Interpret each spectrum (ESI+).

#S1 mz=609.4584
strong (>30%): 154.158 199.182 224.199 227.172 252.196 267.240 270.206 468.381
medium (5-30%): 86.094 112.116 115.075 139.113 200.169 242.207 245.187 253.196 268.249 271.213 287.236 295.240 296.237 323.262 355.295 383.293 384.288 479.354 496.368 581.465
Neutral losses: CO to 581.465. Low-mass fragments fit 154.158 C10H20N+. It comes off at 7.6 min.

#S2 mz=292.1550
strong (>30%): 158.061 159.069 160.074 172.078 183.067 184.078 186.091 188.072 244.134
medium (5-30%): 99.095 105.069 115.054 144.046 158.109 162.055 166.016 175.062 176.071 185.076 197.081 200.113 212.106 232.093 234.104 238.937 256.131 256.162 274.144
Ion C16H22NO4+, likely [M+H]+ of C16H21NO4; structure open. It comes off at 3.4 min.

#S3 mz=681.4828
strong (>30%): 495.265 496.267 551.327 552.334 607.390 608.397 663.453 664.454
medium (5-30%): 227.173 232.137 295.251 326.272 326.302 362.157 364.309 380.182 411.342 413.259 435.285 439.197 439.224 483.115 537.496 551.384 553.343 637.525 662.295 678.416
Best ion formula, uncertain: C42H67NO4P+. What was isolated is the M+1 isotope of that ion. It comes off at 8.9 min.

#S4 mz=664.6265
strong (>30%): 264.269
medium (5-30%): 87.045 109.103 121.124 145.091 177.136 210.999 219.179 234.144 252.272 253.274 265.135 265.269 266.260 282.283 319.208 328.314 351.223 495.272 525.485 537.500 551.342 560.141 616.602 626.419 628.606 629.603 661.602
Best ion formula, uncertain: C42H82NO4+. It comes off at 12.7 min.

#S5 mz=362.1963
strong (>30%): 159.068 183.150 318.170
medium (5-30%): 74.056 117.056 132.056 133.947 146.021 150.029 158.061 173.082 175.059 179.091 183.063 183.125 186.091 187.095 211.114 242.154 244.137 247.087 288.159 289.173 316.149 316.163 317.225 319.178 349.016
Best ion formula, uncertain: C20H28NO5+. It comes off at 4.2 min.
Peaks: 318.170: C18H24NO4+; 288.159: C17H22NO3+; 242.154: C16H20NO+; 187.095: C9H15O4+; 186.091: C12H12NO+; 179.091: C7H15O5+; 175.059: C7H11O5+; 158.061: C10H8NO+

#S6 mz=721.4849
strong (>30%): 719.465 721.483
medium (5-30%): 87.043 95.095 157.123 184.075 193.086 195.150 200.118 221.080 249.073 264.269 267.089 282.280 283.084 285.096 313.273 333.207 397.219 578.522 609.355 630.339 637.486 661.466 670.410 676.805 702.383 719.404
Best ion formula, uncertain: C39H71NaO8P+. This ion alone may not settle the call. It comes off at 10.7 min.

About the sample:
Source given for the study: Homo sapiens
MS platform: maXis
Preparation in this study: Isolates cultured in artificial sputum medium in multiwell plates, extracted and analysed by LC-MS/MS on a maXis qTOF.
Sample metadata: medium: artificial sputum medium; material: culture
Data set: CF Strains ASM Media
Tags: Cystic Fibrosis, isolates, pathogen
